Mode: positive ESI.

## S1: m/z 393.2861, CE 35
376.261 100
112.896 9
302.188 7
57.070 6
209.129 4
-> Tentatively CC(C)(C)C(=O)Nc1cc(NC(=O)C(C)(C)C)cc(NC(=O)C(C)(C)C)c1 or a related isomer (C21H33N3O3, [M+NH4]+). Class: Benzene and substituted derivatives. (p = 0.51). RT 5.1 min.
Peak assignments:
m/z 57.070 C4H9+
m/z 376.261 C21H34N3O3+
Possible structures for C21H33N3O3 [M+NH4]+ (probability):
CC(C)(C)C(=O)Nc1cc(NC(=O)C(C)(C)C)cc(NC(=O)C(C)(C)C)c1 36%
not listed 64%

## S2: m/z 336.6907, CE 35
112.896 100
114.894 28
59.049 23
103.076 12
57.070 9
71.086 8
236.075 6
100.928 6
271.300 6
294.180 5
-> Reads as inorganic or metal-containing ion. (p = 0.80). RT 5.1 min.

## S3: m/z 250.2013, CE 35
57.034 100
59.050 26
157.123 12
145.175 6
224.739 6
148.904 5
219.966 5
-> Best ion formula, uncertain: C12H28NO4+. (p = 0.67). RT 5.1 min.
Peak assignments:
m/z 57.034 C3H5O+
m/z 59.050 C3H7O+
m/z 157.123 C9H17O2+
Possible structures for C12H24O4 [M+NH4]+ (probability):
C=CCOCC(C)OCC(C)OCC(C)O 31%
2-[2-(2-prop-2-enoxypropoxy)propoxy]propan-1-ol, C=CCOC(C)COC(C)COC(C)CO 5%
not listed 64%

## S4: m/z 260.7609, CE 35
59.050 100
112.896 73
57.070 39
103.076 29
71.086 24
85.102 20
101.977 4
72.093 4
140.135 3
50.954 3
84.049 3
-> Formula: undetermined. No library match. The spectrum may be mixed. RT 5.1 min.

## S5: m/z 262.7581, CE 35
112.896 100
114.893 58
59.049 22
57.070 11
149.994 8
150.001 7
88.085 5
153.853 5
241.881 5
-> Formula: undetermined. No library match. The spectrum may be mixed. RT 5.1 min.

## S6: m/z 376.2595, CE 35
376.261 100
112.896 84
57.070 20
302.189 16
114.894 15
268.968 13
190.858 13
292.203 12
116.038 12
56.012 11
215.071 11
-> Best ion formula, uncertain: C21H34N3O3+. RT 5.1 min.

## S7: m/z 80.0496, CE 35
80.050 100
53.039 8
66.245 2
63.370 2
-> The ion is C5H6N+. A better scan would help confirm this. (p = 0.97). RT 5.1 min.
Peak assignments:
m/z 53.039 C4H5+
m/z 80.050 C5H6N+ (precursor)

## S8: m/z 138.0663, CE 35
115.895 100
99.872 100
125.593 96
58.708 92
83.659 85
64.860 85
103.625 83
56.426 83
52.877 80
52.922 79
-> Best ion formula, uncertain: C6H8N3O+. Much of the strong signal is not assigned to this ion. RT 5.1 min.

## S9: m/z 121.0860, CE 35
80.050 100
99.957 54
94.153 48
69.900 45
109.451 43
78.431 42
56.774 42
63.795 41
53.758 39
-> Best ion formula, uncertain: C5H13O3+. Much of the strong signal is not assigned to this ion. RT 5.1 min.

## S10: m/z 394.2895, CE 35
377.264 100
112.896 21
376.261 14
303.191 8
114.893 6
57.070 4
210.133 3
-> Best ion formula, uncertain: C21H37N4O3+. The selected precursor is its M+1 isotope peak. RT 5.1 min.

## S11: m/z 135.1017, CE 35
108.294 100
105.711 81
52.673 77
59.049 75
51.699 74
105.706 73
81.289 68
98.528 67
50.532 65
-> The ion is C6H15O3+. A better scan would help confirm this. Much of the strong signal is not assigned to this ion. RT 5.1 min.

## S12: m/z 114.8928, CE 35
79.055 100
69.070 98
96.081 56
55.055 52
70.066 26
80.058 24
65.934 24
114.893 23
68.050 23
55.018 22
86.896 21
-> Formula: undetermined. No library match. The spectrum may be mixed. RT 5.1 min.

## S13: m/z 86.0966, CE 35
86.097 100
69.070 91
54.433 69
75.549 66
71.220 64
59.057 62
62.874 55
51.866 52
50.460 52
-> The ion is C5H12N+. A better scan would help confirm this. Much of the strong signal is not assigned to this ion. RT 5.1 min.

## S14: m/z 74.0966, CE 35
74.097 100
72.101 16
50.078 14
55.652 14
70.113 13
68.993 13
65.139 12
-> The ion is C4H12N+. RT 5.1 min.

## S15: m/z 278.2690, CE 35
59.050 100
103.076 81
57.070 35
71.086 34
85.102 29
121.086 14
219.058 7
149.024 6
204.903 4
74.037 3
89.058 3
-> Tentatively 1-[2-(2-methoxyethoxy)ethoxy]decane, CCCCCCCCCCOCCOCCOC or a related isomer (C15H32O3, [M+NH4]+). Class: Organooxygen compounds. (p = 0.52). RT 5.1 min.
Peak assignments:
m/z 57.070 C4H9+
m/z 59.050 C3H7O+
m/z 71.086 C5H11+
m/z 85.102 C6H13+
m/z 103.076 C5H11O2+
m/z 121.086 C5H13O3+
Possible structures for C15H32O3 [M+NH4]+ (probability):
1-[2-(2-methoxyethoxy)ethoxy]decane, CCCCCCCCCCOCCOCCOC 52%
2-(1-decoxypropan-2-yloxy)ethanol, CCCCCCCCCCOCC(C)OCCO 4%
not listed 44%

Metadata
Species: Vibrio cholerae
Acquired on: Thermo Fusion Orbitrap
Study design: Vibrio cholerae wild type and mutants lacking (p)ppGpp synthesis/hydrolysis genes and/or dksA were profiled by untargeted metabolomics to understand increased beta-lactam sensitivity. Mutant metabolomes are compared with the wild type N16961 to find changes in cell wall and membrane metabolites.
Sample: method: hilic pos; material: bacterial cells; strain: N16961 background; sample source: Bacterial origin; factor: mutanat
Project: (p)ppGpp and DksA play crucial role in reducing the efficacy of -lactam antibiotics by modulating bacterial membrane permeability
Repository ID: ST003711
